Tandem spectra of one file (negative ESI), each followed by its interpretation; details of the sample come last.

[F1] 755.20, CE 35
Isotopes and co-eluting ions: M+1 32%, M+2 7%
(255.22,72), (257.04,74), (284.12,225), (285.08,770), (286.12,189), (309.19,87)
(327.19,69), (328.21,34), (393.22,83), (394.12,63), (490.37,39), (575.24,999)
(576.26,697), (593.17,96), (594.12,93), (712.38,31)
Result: Ion formula probably C33H39O20-. A better scan would help confirm this. RT = 2371 s

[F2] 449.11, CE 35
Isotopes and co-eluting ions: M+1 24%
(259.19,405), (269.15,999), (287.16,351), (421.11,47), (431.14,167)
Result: Ion formula probably C21H21O11-. A better scan would help confirm this. RT = 2373 s

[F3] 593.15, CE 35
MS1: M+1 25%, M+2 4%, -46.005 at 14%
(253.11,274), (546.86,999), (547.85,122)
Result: Ion formula probably C27H29O15-. RT = 2404 s

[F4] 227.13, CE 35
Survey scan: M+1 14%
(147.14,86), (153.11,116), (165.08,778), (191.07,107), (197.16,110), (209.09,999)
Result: Ion formula probably C12H19O4-. RT = 2420 s

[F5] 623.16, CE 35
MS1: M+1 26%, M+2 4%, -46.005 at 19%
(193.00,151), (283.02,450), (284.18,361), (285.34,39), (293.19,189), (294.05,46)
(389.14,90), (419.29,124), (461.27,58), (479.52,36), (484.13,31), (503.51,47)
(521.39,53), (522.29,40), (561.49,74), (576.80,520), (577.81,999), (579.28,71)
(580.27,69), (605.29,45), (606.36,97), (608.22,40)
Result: Ion formula probably C28H31O16-. RT = 2427 s

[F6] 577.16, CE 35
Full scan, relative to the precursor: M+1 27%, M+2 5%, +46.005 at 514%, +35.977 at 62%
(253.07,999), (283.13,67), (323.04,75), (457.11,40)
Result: Ion formula probably C27H29O14-. Confidence 0.68. RT = 2429 s

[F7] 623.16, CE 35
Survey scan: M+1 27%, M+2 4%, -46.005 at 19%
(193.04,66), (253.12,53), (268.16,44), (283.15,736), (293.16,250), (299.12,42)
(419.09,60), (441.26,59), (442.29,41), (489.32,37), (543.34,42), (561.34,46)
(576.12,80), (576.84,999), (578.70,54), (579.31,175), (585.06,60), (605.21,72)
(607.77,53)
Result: Assigned ions: 293.16 C20H21O2-, 283.15 C22H19-, 193.04 C6H9O7-. Ion formula probably C28H31O16-. RT = 2433 s

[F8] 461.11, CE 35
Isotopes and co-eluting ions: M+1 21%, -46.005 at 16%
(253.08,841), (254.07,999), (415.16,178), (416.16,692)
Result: Ion formula probably C22H21O11-. A better scan would help confirm this. RT = 2455 s

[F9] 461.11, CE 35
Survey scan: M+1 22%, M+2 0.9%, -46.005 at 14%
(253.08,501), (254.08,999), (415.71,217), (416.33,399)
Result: Ion formula probably C22H21O11-. A better scan would help confirm this. RT = 2457 s

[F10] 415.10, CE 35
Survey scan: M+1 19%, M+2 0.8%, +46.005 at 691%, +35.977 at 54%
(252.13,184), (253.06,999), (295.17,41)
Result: Ion formula probably C21H19O9-. A better scan would help confirm this. Confidence 0.75. RT = 2458 s

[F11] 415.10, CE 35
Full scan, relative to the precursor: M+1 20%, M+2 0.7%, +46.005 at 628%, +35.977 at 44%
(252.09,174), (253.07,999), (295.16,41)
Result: Ion formula probably C21H19O9-. Confidence 0.76. RT = 2459 s

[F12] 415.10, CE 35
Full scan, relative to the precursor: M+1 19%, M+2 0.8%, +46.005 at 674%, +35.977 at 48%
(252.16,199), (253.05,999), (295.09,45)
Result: Ion formula probably C21H19O9-. A better scan would help confirm this. RT = 2461 s

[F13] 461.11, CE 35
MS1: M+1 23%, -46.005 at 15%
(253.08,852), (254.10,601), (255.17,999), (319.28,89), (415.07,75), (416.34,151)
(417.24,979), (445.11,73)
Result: Ion formula probably C22H21O11-. A better scan would help confirm this. RT = 2467 s

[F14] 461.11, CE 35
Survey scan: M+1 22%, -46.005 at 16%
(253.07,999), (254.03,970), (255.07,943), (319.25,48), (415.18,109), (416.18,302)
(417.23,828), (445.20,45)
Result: Ion formula probably C22H21O11-. A better scan would help confirm this. RT = 2470 s

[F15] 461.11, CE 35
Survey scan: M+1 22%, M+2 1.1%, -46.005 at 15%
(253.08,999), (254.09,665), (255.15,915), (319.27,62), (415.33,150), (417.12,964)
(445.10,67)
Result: Ion formula probably C22H21O11-. A better scan would help confirm this. RT = 2472 s

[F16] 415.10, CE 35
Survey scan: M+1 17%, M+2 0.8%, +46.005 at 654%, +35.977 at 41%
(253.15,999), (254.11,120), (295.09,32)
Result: Ion formula probably C21H19O9-. Another ion of the same compound would help confirm this. RT = 2475 s

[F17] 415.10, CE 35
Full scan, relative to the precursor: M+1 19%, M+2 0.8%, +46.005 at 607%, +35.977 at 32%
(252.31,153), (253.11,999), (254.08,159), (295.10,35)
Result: Ion formula probably C21H19O9-. Another ion of the same compound would help confirm this. RT = 2477 s

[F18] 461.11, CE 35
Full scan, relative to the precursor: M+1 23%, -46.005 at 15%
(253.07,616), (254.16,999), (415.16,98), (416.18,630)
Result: Ion formula probably C22H21O11-. RT = 2480 s

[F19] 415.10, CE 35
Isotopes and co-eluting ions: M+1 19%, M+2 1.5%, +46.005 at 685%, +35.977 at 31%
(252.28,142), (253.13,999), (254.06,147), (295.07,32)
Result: Ion formula probably C21H19O9-. Another ion of the same compound would help confirm this. RT = 2481 s

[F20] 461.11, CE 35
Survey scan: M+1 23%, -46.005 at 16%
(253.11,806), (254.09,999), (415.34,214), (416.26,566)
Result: Ion formula probably C22H21O11-. A better scan would help confirm this. RT = 2482 s

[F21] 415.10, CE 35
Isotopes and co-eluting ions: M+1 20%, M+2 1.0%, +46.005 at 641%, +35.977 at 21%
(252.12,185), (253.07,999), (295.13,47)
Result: Ion C21H19O9-, likely [M-H]- of C21H20O9; structure open. Another ion of the same compound would help confirm this. Confidence 0.80. RT = 2482 s

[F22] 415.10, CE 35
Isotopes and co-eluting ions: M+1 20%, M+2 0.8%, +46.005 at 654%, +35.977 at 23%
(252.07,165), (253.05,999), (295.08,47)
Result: Ion C21H19O9-, likely [M-H]- of C21H20O9; structure open. Another ion of the same compound would help confirm this. Confidence 0.80. RT = 2484 s

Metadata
Listed for the study as a whole: food metagenome, blank sample
Instrument: LTQ-FT (Thermo Fisher Scientific)
Run details: organism: food metagenome; food: Tofu
Study: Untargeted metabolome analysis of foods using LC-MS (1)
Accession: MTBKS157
